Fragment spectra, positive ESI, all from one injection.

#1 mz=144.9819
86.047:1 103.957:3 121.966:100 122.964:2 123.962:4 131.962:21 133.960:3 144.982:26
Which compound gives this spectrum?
Reads as inorganic or metal-containing ion. Retention time: 14.1 min.

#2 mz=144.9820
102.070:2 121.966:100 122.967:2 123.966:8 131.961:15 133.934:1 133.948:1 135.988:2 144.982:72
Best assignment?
Reads as inorganic or metal-containing ion. Retention time: 14.1 min.

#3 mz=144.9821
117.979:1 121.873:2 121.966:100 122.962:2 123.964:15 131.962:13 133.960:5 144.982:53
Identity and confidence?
Reads as inorganic or metal-containing ion. Retention time: 14.1 min.

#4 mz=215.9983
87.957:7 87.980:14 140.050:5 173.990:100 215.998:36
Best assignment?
Reads as inorganic or metal-containing ion. This scan alone may not settle the call. Retention time: 14.1 min.

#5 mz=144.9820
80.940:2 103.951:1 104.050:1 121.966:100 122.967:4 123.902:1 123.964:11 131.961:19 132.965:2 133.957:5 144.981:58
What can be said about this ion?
Reads as inorganic or metal-containing ion. Retention time: 14.1 min.

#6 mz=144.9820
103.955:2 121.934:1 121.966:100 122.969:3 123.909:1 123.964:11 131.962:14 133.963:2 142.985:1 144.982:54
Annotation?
Reads as inorganic or metal-containing ion. Retention time: 14.1 min.

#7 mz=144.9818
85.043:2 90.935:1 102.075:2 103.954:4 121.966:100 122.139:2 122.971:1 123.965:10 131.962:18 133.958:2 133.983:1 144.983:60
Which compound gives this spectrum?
Reads as inorganic or metal-containing ion. Retention time: 14.2 min.

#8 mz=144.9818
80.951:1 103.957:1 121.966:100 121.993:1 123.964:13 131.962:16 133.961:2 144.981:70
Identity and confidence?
Reads as inorganic or metal-containing ion. Retention time: 14.2 min.

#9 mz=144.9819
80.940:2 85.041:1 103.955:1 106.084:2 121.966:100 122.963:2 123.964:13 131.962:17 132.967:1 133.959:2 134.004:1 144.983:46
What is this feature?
Reads as inorganic or metal-containing ion. Retention time: 14.2 min.

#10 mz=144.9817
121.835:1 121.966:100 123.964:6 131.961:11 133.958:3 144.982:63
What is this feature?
Reads as inorganic or metal-containing ion. Retention time: 14.2 min.

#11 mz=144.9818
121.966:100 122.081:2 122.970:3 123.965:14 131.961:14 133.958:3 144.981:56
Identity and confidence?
Reads as inorganic or metal-containing ion. Retention time: 14.2 min.

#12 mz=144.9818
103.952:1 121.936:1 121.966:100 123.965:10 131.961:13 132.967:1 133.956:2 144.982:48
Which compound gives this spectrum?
Reads as inorganic or metal-containing ion. Retention time: 14.2 min.

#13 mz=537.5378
87.978:1 90.979:2 209.080:1 239.980:1 254.242:2 254.978:2 281.293:16[C18H37N2+] 282.279:100[C18H36NO+] 283.284:9 286.359:1 299.307:15[C18H39N2O+] 300.308:4 310.302:2 317.861:2 360.885:1 367.208:2 535.315:2 537.538:55[C34H69N2O2+ precursor]
What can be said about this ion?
[M+H]+ of C34H68N2O2; a weak lead is N-[2-(hexadecanoylamino)ethyl]hexadecanamide, CCCCCCCCCCCCCCCC(=O)NCCNC(=O)CCCCCCCCCCCCCCC or something close to it. Class: Fatty Acyls. Retention time: 14.2 min.
Candidates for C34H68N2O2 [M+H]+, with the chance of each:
N-[2-(hexadecanoylamino)ethyl]hexadecanamide, CCCCCCCCCCCCCCCC(=O)NCCNC(=O)CCCCCCCCCCCCCCC (67%)
not listed (33%)

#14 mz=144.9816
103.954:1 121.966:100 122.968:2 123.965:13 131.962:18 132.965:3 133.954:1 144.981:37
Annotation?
Reads as inorganic or metal-containing ion. Retention time: 14.3 min.

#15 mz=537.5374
158.015:3 190.015:3 213.912:2 216.003:5 231.084:3 237.977:4 281.295:17[C18H37N2+] 282.240:4 282.279:100[C18H36NO+] 283.280:22 284.304:3 299.309:23 300.303:4 300.961:2 318.871:3 383.319:4 409.050:4 537.535:38[C34H69N2O2+ precursor]
What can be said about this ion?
[M+H]+ of C34H68N2O2; a weak lead is N-[2-(hexadecanoylamino)ethyl]hexadecanamide, CCCCCCCCCCCCCCCC(=O)NCCNC(=O)CCCCCCCCCCCCCCC or something close to it. Class: Fatty Acyls. This scan alone may not settle the call. Retention time: 14.3 min.
Candidates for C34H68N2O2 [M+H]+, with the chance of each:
N-[2-(hexadecanoylamino)ethyl]hexadecanamide, CCCCCCCCCCCCCCCC(=O)NCCNC(=O)CCCCCCCCCCCCCCC (59%)
not listed (41%)

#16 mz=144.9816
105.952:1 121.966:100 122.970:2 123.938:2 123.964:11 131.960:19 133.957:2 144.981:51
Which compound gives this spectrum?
Reads as inorganic or metal-containing ion. Retention time: 14.3 min.

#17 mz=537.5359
173.996:4 203.054:4 221.224:5[C16H29+] 254.235:5 281.300:15 281.863:4 282.281:100[C18H36NO+] 283.220:5 283.284:24 284.285:4 299.302:17[C18H39N2O+] 311.158:7 320.781:4 322.964:4 468.203:6 488.922:5 489.812:5 537.534:59[C34H69N2O2+ precursor]
Best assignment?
[M+H]+ of C34H68N2O2; a weak lead is N-[2-(hexadecanoylamino)ethyl]hexadecanamide, CCCCCCCCCCCCCCCC(=O)NCCNC(=O)CCCCCCCCCCCCCCC or something close to it. Retention time: 14.3 min.
Candidates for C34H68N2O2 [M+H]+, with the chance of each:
N-[2-(hexadecanoylamino)ethyl]hexadecanamide, CCCCCCCCCCCCCCCC(=O)NCCNC(=O)CCCCCCCCCCCCCCC (68%)
not listed (32%)

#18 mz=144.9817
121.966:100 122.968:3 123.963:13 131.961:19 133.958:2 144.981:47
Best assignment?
Reads as inorganic or metal-containing ion. Retention time: 14.3 min.

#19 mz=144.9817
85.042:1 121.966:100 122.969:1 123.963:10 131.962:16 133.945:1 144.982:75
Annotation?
Reads as inorganic or metal-containing ion. Retention time: 14.3 min.

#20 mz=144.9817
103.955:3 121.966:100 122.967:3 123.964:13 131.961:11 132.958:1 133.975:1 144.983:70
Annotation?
Reads as inorganic or metal-containing ion. Retention time: 14.3 min.

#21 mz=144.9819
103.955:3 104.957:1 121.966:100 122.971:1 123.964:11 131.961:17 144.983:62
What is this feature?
Reads as inorganic or metal-containing ion. Retention time: 14.3 min.

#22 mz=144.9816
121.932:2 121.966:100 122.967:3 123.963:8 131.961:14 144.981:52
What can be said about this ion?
Reads as inorganic or metal-containing ion. Retention time: 14.3 min.

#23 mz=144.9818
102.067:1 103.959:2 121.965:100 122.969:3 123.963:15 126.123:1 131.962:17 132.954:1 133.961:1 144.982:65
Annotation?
Reads as inorganic or metal-containing ion. Retention time: 14.3 min.

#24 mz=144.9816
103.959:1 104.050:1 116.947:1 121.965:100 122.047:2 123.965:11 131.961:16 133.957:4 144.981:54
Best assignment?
Reads as inorganic or metal-containing ion. Retention time: 14.4 min.

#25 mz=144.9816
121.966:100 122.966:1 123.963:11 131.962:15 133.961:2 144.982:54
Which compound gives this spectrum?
Reads as inorganic or metal-containing ion. Retention time: 14.4 min.

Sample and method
Source: Citrus sinensis
Acquired on: maXis 4G
Extract: ethanol (100%)
Material: leaf
Study: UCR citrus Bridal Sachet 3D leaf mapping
